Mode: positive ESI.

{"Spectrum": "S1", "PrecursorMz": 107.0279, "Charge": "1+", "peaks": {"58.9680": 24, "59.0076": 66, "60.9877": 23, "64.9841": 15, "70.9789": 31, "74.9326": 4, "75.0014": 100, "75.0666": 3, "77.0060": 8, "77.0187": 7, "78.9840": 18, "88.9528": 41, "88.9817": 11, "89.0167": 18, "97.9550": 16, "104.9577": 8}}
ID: Losses from the precursor: H2O to 89.0167, CH4O to 75.0014. No confident formula. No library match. Retention 22.6 min.

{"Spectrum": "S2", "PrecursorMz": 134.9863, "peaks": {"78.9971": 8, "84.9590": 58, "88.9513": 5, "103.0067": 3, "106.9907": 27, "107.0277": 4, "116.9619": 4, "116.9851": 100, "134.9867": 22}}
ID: Reads as inorganic or metal-containing ion. Retention 22.6 min.

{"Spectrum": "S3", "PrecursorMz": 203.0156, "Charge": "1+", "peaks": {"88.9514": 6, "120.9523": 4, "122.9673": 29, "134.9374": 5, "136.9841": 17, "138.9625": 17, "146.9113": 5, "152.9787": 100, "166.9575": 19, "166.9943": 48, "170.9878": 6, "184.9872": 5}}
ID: Reads as inorganic or metal-containing ion. Retention 22.7 min.

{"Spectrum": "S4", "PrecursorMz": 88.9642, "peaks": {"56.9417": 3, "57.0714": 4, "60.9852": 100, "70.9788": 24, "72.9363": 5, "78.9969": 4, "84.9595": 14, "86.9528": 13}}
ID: Reads as inorganic or metal-containing ion. Retention 21.4 min.

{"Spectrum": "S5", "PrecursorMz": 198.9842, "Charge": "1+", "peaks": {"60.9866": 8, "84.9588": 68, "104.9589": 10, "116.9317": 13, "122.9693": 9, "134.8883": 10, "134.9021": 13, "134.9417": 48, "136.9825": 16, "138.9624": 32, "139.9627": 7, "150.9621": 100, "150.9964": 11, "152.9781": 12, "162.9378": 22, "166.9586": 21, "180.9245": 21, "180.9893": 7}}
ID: Reads as inorganic or metal-containing ion. Retention 22.7 min.

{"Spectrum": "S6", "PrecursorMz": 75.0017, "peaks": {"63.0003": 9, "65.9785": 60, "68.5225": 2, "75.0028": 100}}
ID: Reads as inorganic or metal-containing ion. A better scan would help confirm this. Retention 22.5 min.

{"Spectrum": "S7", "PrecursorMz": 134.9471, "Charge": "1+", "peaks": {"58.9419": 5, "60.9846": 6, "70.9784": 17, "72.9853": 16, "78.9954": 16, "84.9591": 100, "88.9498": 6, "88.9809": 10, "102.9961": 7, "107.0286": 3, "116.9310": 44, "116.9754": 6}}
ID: Reads as inorganic or metal-containing ion. Retention 22.1 min.

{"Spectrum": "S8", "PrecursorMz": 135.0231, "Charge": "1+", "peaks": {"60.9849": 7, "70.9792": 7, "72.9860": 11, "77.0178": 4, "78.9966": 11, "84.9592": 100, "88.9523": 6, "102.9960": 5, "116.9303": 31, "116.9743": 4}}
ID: Reads as inorganic or metal-containing ion. Retention 22.5 min.

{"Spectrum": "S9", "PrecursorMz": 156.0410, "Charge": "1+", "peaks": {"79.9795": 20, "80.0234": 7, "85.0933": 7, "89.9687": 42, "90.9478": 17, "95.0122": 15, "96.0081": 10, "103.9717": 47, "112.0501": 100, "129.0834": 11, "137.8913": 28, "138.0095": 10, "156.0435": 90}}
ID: Losses from the precursor: CO2 to 112.0501. No confident formula. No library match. Retention 22.6 min.

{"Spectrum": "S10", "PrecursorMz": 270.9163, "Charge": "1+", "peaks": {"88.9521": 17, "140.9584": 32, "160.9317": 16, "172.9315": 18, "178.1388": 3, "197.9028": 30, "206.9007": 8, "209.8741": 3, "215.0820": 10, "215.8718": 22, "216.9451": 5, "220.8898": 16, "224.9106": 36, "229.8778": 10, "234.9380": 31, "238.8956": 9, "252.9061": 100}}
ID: Reads as inorganic or metal-containing ion. A better scan would help confirm this. Retention 23.2 min.

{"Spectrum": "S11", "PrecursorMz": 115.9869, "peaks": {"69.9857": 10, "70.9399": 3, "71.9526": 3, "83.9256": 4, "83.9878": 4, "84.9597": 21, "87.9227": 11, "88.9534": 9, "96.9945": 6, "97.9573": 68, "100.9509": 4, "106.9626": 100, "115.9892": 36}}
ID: Reads as inorganic or metal-containing ion. Retention 22.6 min.

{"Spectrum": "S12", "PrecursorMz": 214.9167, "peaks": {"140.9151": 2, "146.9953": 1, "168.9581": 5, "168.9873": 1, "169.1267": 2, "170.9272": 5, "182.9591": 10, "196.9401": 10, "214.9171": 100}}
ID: Reads as inorganic or metal-containing ion. A better scan would help confirm this. Retention 22.0 min.

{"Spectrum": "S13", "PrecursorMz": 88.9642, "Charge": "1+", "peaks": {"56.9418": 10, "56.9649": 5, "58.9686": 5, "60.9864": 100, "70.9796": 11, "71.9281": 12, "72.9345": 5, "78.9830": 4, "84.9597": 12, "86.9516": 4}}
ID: Reads as inorganic or metal-containing ion. Retention 22.9 min.

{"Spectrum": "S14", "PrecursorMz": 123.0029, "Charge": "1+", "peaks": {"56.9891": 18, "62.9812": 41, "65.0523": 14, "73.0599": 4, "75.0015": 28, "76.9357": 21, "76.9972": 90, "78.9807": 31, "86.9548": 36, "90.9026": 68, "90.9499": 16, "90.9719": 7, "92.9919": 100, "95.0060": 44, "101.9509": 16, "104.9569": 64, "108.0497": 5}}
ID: Reads as inorganic or metal-containing ion. A better scan would help confirm this. Retention 23.0 min.

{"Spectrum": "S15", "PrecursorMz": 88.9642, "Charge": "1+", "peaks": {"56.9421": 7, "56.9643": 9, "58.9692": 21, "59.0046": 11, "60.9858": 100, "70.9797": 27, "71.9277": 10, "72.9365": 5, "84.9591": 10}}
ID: Reads as inorganic or metal-containing ion. Retention 22.0 min.

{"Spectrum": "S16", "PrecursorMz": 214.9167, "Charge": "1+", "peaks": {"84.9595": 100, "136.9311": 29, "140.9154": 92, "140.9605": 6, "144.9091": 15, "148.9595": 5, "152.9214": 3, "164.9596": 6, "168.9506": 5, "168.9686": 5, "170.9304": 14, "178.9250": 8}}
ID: Reads as inorganic or metal-containing ion. Retention 23.1 min.

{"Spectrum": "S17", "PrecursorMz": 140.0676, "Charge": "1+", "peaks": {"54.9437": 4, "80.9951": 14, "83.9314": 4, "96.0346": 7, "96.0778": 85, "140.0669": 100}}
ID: Tentative composition C5H11NNaO2+. Retention 21.4 min.
Peaks: 140.0669 C5H11NNaO2+ precursor; 96.0778 C4H11NNa+; 80.9951 C2H2NaO2+

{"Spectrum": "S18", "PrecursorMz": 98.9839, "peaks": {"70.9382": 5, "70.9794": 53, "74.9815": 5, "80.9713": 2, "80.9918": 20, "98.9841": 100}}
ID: Reads as inorganic or metal-containing ion. A better scan would help confirm this. Retention 22.3 min.

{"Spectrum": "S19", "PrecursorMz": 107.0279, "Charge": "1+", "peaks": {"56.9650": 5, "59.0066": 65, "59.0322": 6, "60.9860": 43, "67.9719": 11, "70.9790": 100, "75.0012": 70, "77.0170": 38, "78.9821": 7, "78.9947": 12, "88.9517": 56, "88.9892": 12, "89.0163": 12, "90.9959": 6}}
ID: Losses from the precursor: H2O to 89.0163, CH2O to 77.0170, CH4O to 75.0012, C2H6O to 60.9860. No confident formula. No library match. Retention 22.1 min.

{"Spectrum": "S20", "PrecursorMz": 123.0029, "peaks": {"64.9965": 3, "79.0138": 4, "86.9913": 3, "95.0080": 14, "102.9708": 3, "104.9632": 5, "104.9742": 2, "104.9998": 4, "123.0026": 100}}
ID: Losses from the precursor: CO to 95.0080, CO2 to 79.0138. No confident formula. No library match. Retention 21.8 min.

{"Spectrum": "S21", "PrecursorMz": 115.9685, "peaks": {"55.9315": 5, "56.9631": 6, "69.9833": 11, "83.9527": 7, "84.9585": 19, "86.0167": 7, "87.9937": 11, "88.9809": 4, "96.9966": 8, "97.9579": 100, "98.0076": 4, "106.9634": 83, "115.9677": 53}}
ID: Reads as inorganic or metal-containing ion. Retention 21.4 min.

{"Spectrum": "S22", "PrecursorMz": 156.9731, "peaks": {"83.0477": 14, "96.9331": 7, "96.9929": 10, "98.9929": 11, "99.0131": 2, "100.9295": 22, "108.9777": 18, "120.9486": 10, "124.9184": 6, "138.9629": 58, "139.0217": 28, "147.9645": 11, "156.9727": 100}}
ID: Reads as inorganic or metal-containing ion. A better scan would help confirm this. Retention 21.9 min.

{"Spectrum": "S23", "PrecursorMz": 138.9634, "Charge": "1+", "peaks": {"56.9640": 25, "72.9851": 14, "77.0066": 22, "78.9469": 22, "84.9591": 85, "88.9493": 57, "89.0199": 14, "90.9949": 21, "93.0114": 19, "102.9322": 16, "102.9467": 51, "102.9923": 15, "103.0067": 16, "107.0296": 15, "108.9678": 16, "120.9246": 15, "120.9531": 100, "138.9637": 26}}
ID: Reads as inorganic or metal-containing ion. A better scan would help confirm this. Retention 21.5 min.

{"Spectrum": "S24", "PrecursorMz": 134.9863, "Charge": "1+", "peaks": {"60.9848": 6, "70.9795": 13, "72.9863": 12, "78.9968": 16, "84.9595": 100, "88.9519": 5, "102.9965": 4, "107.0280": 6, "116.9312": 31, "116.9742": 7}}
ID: Reads as inorganic or metal-containing ion. Retention 22.1 min.

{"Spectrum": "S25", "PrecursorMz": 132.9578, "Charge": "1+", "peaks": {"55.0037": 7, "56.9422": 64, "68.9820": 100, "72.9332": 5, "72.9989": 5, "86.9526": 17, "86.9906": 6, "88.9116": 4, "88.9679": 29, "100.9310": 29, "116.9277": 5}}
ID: Reads as inorganic or metal-containing ion. Retention 23.0 min.

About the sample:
Mass spectrometer: 6545 Q-TOF LC/MS
Run type: blank
Title: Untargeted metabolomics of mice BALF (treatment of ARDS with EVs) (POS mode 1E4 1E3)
